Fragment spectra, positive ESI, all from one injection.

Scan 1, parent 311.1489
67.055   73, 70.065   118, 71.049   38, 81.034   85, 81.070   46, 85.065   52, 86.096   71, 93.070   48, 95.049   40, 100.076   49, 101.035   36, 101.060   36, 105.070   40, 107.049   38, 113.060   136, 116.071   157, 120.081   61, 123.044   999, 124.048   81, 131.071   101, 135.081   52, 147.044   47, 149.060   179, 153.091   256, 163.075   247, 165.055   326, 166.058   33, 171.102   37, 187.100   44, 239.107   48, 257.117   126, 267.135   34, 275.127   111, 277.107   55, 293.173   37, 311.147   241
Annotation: Mass differences fit 2 H2O to 275.127, 3 H2O to 257.117. Fragments with one fitting formula: 135.081 C9H11O+, 131.071 C6H11O3+, 123.044 C7H7O2+, 120.081 C8H10N+, 116.071 C5H10NO2+, 113.060 C6H9O2+, 86.096 C5H12N+, 85.065 C5H9O+, 81.034 C5H5O+, 70.065 C4H8N+, 67.055 C5H7+. Observed at 2.9 min.

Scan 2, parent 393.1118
69.070   35, 70.065   199 = C4H8N+, 72.081   64 = C4H10N+, 81.034   33, 86.096   584 = C5H12N+, 87.100   33, 104.053   49 = C4H10NS+, 115.021   32, 120.081   161 = C8H10N+, 124.076   56 = C7H10NO+, 126.055   84 = C6H8NO2+, 136.076   142 = C8H10NO+, 136.087   72, 137.060   39, 138.055   60 = C7H8NO2+, 141.103   75 = C7H13N2O+, 149.023   147 = C8H5O3+, 150.027   91, 155.118   147 = C8H15N2O+, 156.048   73 = C7H10NOS+, 164.082   83, 166.087   84 = C9H12NO2+, 182.081   64 = C9H12NO3+, 183.113   106 = C9H15N2O2+, 184.043   999 = C8H10NO2S+, 185.047   72, 199.145   38, 200.140   391, 201.124   33, 201.143   47, 228.135   58, 229.118   68 = C10H17N2O4+ loss of C8H4O2S, 263.139   49 = C14H19N2O3+ loss of C4H2O3S, 294.142   43, 347.106   42 = C17H19N2O4S+ loss of CH2O2, 393.111   223 = C18H21N2O6S+ precursor
Annotation: Tentative composition C18H21N2O6S+. Observed at 2.7 min.

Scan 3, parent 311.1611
55.055   51 = C4H7+, 59.050   8 = C3H7O+, 70.065   43 = C4H8N+, 72.081   34 = C4H10N+, 81.034   8 = C5H5O+, 83.049   15 = C5H7O+, 84.044   11 = C4H6NO+, 84.081   22 = C5H10N+, 86.096   47 = C5H12N+, 100.076   9 = C5H10NO+, 101.060   58 = C5H9O2+, 110.071   8, 111.055   15 = C5H7N2O+, 112.039   13 = C5H6NO2+ loss of C10H17NO3, 116.071   8 = C5H10NO2+ loss of C10H13NO3, 120.081   28 = C8H10N+ loss of C7H13NO5, 129.102   18 = C6H13N2O+ loss of C9H10O4, 136.076   17 = C8H10NO+ loss of C7H13NO4, 137.060   7 = C8H9O2+ loss of C7H14N2O3, 149.071   10 = C8H9N2O+ loss of C7H14O4, 151.087   10 = C8H11N2O+ loss of C7H12O4, 152.107   10 = C9H14NO+ loss of C6H9NO4, 160.076   13 = C10H10NO+ loss of C5H13NO4, 166.087   10 = C9H12NO2+ loss of C6H11NO3, 175.087   9 = C10H11N2O+ loss of C5H12O4, 193.098   84 = C10H13N2O2+ loss of C5H10O3, 194.101   10, 211.108   133 = C10H15N2O3+ loss of C5H8O2, 211.144   7 = C11H19N2O2+ loss of C4H4O3, 212.111   8, 233.129   7 = C13H17N2O2+ loss of C2H6O3, 251.139   14 = C13H19N2O3+ loss of C2H4O2, 265.118   9 = C13H17N2O4+ loss of C2H6O, 293.149   43 = C15H21N2O4+ loss of H2O, 294.152   9, 311.160   999 = C15H23N2O5+ precursor
Annotation: Tentative composition C15H23N2O5+. Observed at 2.3 min.
Ranked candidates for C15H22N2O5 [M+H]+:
- 5-[[3-(4-carboxybutoxy)-2-pyridinyl]amino]pentanoic acid, O=C(O)CCCCNc1ncccc1OCCCCC(=O)O, p=30%
- O=C(O)CCCCN(CCCCC(=O)O)c1ncccc1O (in silico), p=3%
- none of these, p=67%

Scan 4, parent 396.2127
56.050   34, 70.065   226 = C4H8N+, 72.081   116 = C4H10N+, 74.060   105 = C3H8NO+, 81.034   30, 84.044   54 = C4H6NO+, 84.081   108 = C5H10N+, 86.097   675 = C5H12N+, 101.071   141 = C4H9N2O+, 110.096   42 = C7H12N+, 111.044   33, 120.081   136 = C8H10N+, 129.102   41 = C6H13N2O+, 136.076   132 = C8H10NO+, 141.103   43 = C7H13N2O+, 142.123   84 = C8H16NO+, 143.118   85 = C7H15N2O+, 165.055   78 = C9H9O3+, 182.081   115 = C9H12NO3+, 187.108   33, 187.145   999 = C9H19N2O2+, 188.148   118, 199.181   58 = C11H23N2O+ loss of C8H7NO5, 215.139   249 = C10H19N2O3+ loss of C9H11NO3, 283.129   35
Annotation: C19H30N3O6+; most likely C19H29N3O6 as [M+H]+. No structure assigned. Observed at 2.2 min.
Ranked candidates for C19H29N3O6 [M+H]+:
- Thr-Leu-Tyr, CC(C)CC(NC(=O)C(N)C(C)O)C(=O)NC(Cc1ccc(O)cc1)C(=O)O, p=27%
- Thr-Ile-Tyr, CCC(C)C(NC(=O)C(N)C(C)O)C(=O)NC(Cc1ccc(O)cc1)C(=O)O, p=11%
- none of these, p=62%

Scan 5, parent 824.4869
50.024   33, 69.034   130 = C4H5O+, 70.065   64, 73.029   48 = C3H5O2+, 73.065   48 = C4H9O+, 78.039   35, 83.009   35, 83.049   43 = C5H7O+, 84.081   35, 86.097   78, 87.044   299 = C4H7O2+, 89.060   999 = C4H9O2+, 91.888   82, 95.049   74 = C6H7O+, 99.044   179 = C5H7O2+, 111.044   146 = C6H7O2+, 120.081   40, 122.947   40, 131.071   76 = C6H11O3+, 133.086   604 = C6H13O3+, 137.060   45 = C8H9O2+, 155.071   138 = C8H11O3+, 167.803   42, 175.097   61 = C8H15O4+, 177.113   168 = C8H17O4+, 180.103   44 = C10H14NO2+, 223.780   38, 276.978   45, 323.903   49, 494.992   56
Annotation: Tentative composition C36H74NO19+. Observed at 3.0 min.
Ranked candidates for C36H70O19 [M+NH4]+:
- OCCOCCOCCOCCOCCOCCOCCOCCOC1COC2C(OCCOCCOCCOCCOCCOCCOCCO)COC12 (in silico), p=9%
- OCCOCCOCCOCCOCCOCCOCCOCCOCCOC1COC2C(OCCOCCOCCOCCOCCOCCO)COC12 (in silico), p=3%
- none of these, p=88%

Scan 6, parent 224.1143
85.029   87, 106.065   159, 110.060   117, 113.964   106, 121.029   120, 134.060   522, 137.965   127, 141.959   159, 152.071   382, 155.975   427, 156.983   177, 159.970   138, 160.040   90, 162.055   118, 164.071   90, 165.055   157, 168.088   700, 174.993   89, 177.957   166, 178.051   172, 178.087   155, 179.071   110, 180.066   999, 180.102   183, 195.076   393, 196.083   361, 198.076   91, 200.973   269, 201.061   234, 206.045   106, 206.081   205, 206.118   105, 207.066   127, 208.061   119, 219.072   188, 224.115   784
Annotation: Mass differences fit C2H4 to 196.083. Fragments with one fitting formula: 168.088 C6H10N5O+, 152.071 C8H10NO2+, 106.065 C7H8N+. Observed at 2.0 min.

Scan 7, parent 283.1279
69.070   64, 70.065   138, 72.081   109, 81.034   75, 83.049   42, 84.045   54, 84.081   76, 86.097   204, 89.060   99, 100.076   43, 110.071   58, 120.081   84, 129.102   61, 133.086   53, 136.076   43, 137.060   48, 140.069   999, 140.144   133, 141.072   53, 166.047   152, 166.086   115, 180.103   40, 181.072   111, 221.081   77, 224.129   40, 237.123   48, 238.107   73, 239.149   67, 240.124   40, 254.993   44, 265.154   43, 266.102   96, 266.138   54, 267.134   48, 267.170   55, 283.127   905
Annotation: Fragments with one fitting formula: 140.144 C9H18N+, 133.086 C6H13O3+, 129.102 C6H13N2O+, 120.081 C8H10N+, 110.071 C5H8N3+, 89.060 C4H9O2+, 86.097 C5H12N+, 84.081 C5H10N+, 84.045 C4H6NO+, 81.034 C5H5O+, 72.081 C4H10N+, 70.065 C4H8N+, 69.070 C5H9+. Possible markers: 86.097 (leucine or isoleucine immonium). Observed at 2.0 min.

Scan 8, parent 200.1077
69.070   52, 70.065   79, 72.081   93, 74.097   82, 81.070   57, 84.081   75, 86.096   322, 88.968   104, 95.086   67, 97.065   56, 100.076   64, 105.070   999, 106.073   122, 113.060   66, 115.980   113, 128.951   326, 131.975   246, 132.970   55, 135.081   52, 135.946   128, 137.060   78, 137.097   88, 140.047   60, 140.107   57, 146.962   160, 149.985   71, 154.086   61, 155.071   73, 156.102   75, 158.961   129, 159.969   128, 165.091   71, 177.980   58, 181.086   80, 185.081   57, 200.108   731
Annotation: Tentative composition C13H14NO+. Observed at 2.3 min.

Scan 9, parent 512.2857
70.065   316, 72.081   99, 84.045   52, 84.081   66, 86.097   275, 95.049   53 = C6H7O+, 107.086   58 = C8H11+, 109.101   65 = C8H13+, 111.044   67 = C6H7O2+, 116.071   58, 119.086   49 = C9H11+, 120.081   203, 129.055   82 = C6H9O3+, 137.060   60 = C8H9O2+, 139.039   70 = C7H7O3+, 143.086   58 = C11H11+, 145.101   77 = C11H13+, 157.101   120 = C12H13+, 159.117   78 = C12H15+, 169.102   49 = C13H13+, 173.093   60, 183.118   50 = C14H15+, 193.071   114 = C7H13O6+, 197.133   102 = C15H17+, 199.181   48, 211.149   62 = C16H19+, 229.154   135, 239.179   999 = C18H23+, 240.183   162, 257.190   320 = C18H25O+, 267.174   133 = C19H23O+, 285.185   316 = C19H25O2+, 303.195   59 = C19H27O3+, 330.202   85, 441.227   147 = C26H33O6+ loss of H9NO3, 442.232   70
Annotation: Tentative composition C26H42NO9+. Observed at 2.8 min.

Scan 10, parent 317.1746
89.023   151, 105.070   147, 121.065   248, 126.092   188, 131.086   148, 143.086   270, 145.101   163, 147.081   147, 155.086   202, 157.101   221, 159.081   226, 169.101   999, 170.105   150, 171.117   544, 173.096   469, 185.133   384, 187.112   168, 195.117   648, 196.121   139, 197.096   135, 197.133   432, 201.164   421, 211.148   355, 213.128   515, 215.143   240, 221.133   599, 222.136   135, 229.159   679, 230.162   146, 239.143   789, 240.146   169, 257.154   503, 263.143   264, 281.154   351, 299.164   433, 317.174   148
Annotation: Mass differences fit H2O to 299.164, C2H4O2 to 257.154, C5H8O4 to 185.133, C6H10O4 to 171.117. Fragments with one fitting formula: 171.117 C13H15+, 169.101 C13H13+, 157.101 C12H13+, 155.086 C12H11+, 145.101 C11H13+, 143.086 C11H11+, 131.086 C10H11+, 126.092 C7H12NO+, 121.065 C8H9O+, 105.070 C8H9+, 89.023 C3H5O3+. Observed at 3.0 min.

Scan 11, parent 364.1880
70.065   999 = C4H8N+, 71.069   37, 72.081   82 = C4H10N+, 74.060   94 = C3H8NO+, 84.045   53 = C4H6NO+, 84.081   41 = C5H10N+, 86.096   441 = C5H12N+, 110.071   32, 120.045   70 = C7H6NO+, 120.081   164 = C8H10N+, 127.087   44 = C6H11N2O+, 129.103   50 = C6H13N2O+, 136.076   87 = C8H10NO+, 153.102   52 = C8H13N2O+, 155.081   32, 157.097   49 = C7H13N2O2+, 157.134   325 = C8H17N2O+, 165.055   40, 166.086   63 = C9H12NO2+ loss of C9H14N2O3, 171.113   274 = C8H15N2O2+ loss of C10H11NO3, 182.081   73 = C9H12NO3+ loss of C9H14N2O2, 185.129   80 = C9H17N2O2+ loss of C9H9NO3, 199.108   150 = C9H15N2O3+ loss of C9H11NO2, 217.118   94 = C9H17N2O4+ loss of C9H9NO, 217.133   53 = C13H17N2O+ loss of C5H9NO4, 263.139   422 = C14H19N2O3+ loss of C4H7NO2, 264.142   81, 364.188   121 = C18H26N3O5+ precursor
Annotation: [M+H]+ of C18H25N3O5; probably Thr-Pro-Phe, CC(O)C(N)C(=O)N1CCCC1C(=O)NC(Cc1ccccc1)C(=O)O or a near isomer. Observed at 2.3 min.
Ranked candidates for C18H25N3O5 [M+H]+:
- Thr-Pro-Phe, CC(O)C(N)C(=O)N1CCCC1C(=O)NC(Cc1ccccc1)C(=O)O, p=72%
- none of these, p=28%

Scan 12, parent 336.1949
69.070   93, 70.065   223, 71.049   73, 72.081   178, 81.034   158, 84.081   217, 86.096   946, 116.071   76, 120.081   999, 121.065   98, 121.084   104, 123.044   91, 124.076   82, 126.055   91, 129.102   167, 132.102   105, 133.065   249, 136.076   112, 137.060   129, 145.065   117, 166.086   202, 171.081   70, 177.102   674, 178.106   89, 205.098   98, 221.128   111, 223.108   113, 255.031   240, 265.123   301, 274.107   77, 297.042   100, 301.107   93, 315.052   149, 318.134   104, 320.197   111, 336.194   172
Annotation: Fragments with one fitting formula: 137.060 C8H9O2+, 136.076 C8H10NO+, 132.102 C6H14NO2+, 129.102 C6H13N2O+, 126.055 C6H8NO2+, 124.076 C7H10NO+, 123.044 C7H7O2+, 121.065 C8H9O+, 120.081 C8H10N+, 116.071 C5H10NO2+, 86.096 C5H12N+, 84.081 C5H10N+, 81.034 C5H5O+, 72.081 C4H10N+, 71.049 C4H7O+, 70.065 C4H8N+, 69.070 C5H9+. Possible markers: 120.081 (phenylalanine immonium), 86.096 (leucine or isoleucine immonium), 84.081 (lysine or pipecolate immonium). Tentative formulas, best first: C14H30N3O4S+ (score 0.34, explains 84%). Observed at 2.7 min.

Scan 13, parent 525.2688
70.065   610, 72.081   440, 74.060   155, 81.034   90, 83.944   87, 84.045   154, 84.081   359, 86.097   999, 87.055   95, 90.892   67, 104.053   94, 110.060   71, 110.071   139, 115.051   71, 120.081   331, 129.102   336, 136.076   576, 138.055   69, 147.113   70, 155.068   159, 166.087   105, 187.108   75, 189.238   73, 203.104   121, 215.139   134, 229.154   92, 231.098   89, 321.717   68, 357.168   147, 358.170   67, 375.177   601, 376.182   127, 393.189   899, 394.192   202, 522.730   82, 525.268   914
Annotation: Fragments with one fitting formula: 166.087 C9H12NO2+, 147.113 C6H15N2O2+, 138.055 C7H8NO2+, 136.076 C8H10NO+, 129.102 C6H13N2O+, 120.081 C8H10N+, 115.051 C4H7N2O2+, 110.071 C5H8N3+, 110.060 C6H8NO+, 87.055 C3H7N2O+, 86.097 C5H12N+, 84.081 C5H10N+, 84.045 C4H6NO+, 81.034 C5H5O+, 74.060 C3H8NO+, 72.081 C4H10N+, 70.065 C4H8N+. Possible markers: 136.076 (tyrosine immonium), 120.081 (phenylalanine immonium), 86.097 (leucine or isoleucine immonium). Observed at 2.4 min.

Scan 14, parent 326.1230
70.065   877 = C4H8N+, 72.081   379 = C4H10N+, 81.034   99 = C5H5O+, 84.045   74 = C4H6NO+, 84.081   203 = C5H10N+, 86.097   820 = C5H12N+, 98.060   584 = C5H8NO+, 98.097   206 = C6H12N+, 99.044   85 = C5H7O2+, 107.049   130 = C7H7O+, 116.071   615 = C5H10NO2+, 118.086   87 = C5H12NO2+, 120.081   157 = C8H10N+, 123.044   587 = C7H7O2+, 127.039   258 = C6H7O3+ loss of C9H13NO4, 129.103   137, 136.076   83 = C8H10NO+ loss of C7H10O6, 144.066   999 = C6H10NO3+ loss of C9H10O4, 162.076   287 = C6H12NO4+ loss of C9H8O3, 165.055   950 = C9H9O3+ loss of C6H11NO4, 181.098   127, 183.150   152, 185.165   330, 207.114   73, 209.092   77, 210.113   92 = C11H16NO3+ loss of C4H4O4, 213.124   207, 213.160   148, 220.119   659, 221.123   96, 225.124   85, 229.155   85, 264.018   94, 281.186   164, 282.028   83, 326.122   75 = C15H20NO7+ precursor
Annotation: Tentative composition C15H20NO7+. Observed at 1.9 min.

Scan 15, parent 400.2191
55.055   67 = C4H7+, 56.050   65 = C3H6N+, 70.065   846 = C4H8N+, 72.081   600 = C4H10N+, 74.060   74 = C3H8NO+, 81.034   75 = C5H5O+, 84.045   133 = C4H6NO+, 84.081   214 = C5H10N+, 86.097   999 = C5H12N+, 87.044   60 = C4H7O2+, 87.100   71, 91.888   58, 98.060   67 = C5H8NO+, 100.076   66 = C5H10NO+, 101.060   207 = C5H9O2+, 102.055   147 = C4H8NO2+, 110.071   149 = C5H8N3+, 112.112   51 = C7H14N+, 113.071   139 = C5H9N2O+, 116.071   122 = C5H10NO2+, 120.081   144 = C8H10N+, 129.102   180 = C6H13N2O+, 132.102   57 = C6H14NO2+, 136.076   79 = C8H10NO+, 173.093   113 = C7H13N2O3+, 175.119   62 = C6H15N4O2+, 185.165   233 = C10H21N2O+, 189.124   158 = C8H17N2O3+, 213.160   91 = C11H21N2O2+ loss of C6H9N3O4, 215.139   122 = C10H19N2O3+ loss of C7H11N3O3, 229.155   125 = C11H21N2O3+ loss of C6H9N3O3, 265.129   163 = C12H17N4O3+ loss of C5H13NO3, 270.109   66 = C11H16N3O5+ loss of C6H14N2O, 283.140   888 = C12H19N4O4+ loss of C5H11NO2, 284.143   177, 400.219   223 = C17H30N5O6+ precursor
Annotation: Tentative composition C17H30N5O6+. Observed at 2.2 min.

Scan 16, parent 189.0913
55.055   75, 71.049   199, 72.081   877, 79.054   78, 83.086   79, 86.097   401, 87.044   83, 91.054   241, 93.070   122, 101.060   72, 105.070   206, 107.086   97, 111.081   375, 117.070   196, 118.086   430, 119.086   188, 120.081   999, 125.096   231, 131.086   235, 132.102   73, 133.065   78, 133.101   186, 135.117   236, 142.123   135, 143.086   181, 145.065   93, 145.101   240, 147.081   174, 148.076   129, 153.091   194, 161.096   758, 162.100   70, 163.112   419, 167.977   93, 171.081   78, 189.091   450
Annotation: Mass differences fit CO to 161.096, C2H2O to 147.081, CO2 to 145.101, CH2O2 to 143.086. Fragments with one fitting formula: 145.101 C11H13+, 143.086 C11H11+, 142.123 C8H16NO+, 133.101 C10H13+, 131.086 C10H11+, 125.096 C8H13O+, 120.081 C8H10N+, 119.086 C9H11+, 117.070 C9H9+, 111.081 C7H11O+, 107.086 C8H11+, 105.070 C8H9+, 93.070 C7H9+, 91.054 C7H7+, 86.097 C5H12N+, 83.086 C6H11+, 79.054 C6H7+, 72.081 C4H10N+, 71.049 C4H7O+, 55.055 C4H7+. Possible markers: 120.081 (phenylalanine immonium), 91.054 (benzyl or tropylium), 86.097 (leucine or isoleucine immonium). Observed at 2.7 min.
